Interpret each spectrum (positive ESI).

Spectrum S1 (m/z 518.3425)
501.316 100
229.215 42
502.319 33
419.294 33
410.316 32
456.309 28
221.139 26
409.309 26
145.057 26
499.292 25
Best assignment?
Neutral losses: NH3 to 501.316. Ion formula probably C30H48NO6+. Another ion of the same compound would help confirm this. It comes off at 5.9 min.

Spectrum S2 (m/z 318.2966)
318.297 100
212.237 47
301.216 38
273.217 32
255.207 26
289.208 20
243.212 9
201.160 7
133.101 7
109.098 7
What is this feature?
Ion formula probably C18H40NO3+. It comes off at 4.8 min.

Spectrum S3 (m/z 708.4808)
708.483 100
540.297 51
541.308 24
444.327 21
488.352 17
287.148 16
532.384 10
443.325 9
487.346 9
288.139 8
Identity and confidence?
Formula candidates: C36H71NO10P+ (score 0.22, explains 93%). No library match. It comes off at 4.9 min.

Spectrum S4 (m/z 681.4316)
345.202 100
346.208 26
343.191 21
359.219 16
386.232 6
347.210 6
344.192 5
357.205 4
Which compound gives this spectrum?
Formula candidates: C34H66O11P+ (score 0.12, explains 100%). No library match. It comes off at 4.8 min.

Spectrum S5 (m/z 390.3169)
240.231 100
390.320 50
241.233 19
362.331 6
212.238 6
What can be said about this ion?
Assigned ions: 240.231 C15H30NO+, 212.238 C14H30N+. C21H44NO5+; most likely C21H43NO5 as [M+H]+. No structure assigned. It comes off at 6.0 min.
Chance of each structure for C21H43NO5 [M+H]+: CCCCCCCCCCCCN(C=O)CCOCCOCCOCCO (in silico), p=0.23 | none of these, p=0.77

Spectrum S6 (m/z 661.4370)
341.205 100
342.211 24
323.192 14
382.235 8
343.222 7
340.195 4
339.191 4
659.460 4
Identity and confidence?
Ion formula probably C40H60NaO6+. What was isolated is the M+2 isotope of that ion. It comes off at 5.9 min.

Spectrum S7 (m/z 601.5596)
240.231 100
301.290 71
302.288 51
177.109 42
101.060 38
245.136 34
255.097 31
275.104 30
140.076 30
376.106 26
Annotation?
Ion formula probably C34H73N4O4+. This scan alone may not settle the call. It comes off at 4.7 min.

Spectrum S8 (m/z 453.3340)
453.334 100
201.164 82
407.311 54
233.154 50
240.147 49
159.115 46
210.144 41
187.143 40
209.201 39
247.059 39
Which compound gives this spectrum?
Ion formula probably C30H45O3+. This scan alone may not settle the call. Much of the strong signal is not assigned to this ion. It comes off at 5.3 min.

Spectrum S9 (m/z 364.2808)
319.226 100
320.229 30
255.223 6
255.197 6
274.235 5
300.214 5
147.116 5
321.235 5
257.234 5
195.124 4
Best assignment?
Formula candidates: C17H38N3O5+ (score 0.10, explains 77%). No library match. It comes off at 5.9 min.

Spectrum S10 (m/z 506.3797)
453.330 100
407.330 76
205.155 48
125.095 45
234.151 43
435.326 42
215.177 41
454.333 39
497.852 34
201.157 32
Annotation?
Ion formula probably C30H52NO5+. This scan alone may not settle the call. Much of the strong signal is not assigned to this ion. It comes off at 5.0 min.

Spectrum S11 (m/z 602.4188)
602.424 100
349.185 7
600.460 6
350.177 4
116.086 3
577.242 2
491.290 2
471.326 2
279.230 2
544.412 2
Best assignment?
No formula scored well. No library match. It comes off at 6.0 min.

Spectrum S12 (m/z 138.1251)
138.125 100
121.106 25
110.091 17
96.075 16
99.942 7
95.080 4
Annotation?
Ion formula probably C7H17NNa+. This scan alone may not settle the call. It comes off at 4.7 min.

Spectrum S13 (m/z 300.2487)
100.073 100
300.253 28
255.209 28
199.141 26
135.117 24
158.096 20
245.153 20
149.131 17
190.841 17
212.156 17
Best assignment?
No formula scored well. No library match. It comes off at 5.6 min.

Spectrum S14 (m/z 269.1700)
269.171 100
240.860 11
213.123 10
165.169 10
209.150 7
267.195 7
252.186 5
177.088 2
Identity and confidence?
Neutral losses: C2H4O2 to 209.150. Ion formula probably C13H26NaO4+. Another ion of the same compound would help confirm this. It comes off at 5.1 min.

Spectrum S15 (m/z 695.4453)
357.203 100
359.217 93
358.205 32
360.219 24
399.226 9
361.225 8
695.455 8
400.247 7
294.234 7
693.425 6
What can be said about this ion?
Ion formula probably C40H64NaO8+. This scan alone may not settle the call. It comes off at 4.8 min.

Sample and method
Organism: Homo sapiens
Mass spectrometer: maXis
Preparation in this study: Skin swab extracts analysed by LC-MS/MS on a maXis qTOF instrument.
Material: skin swab extract
Data set: skin swabs
Accession: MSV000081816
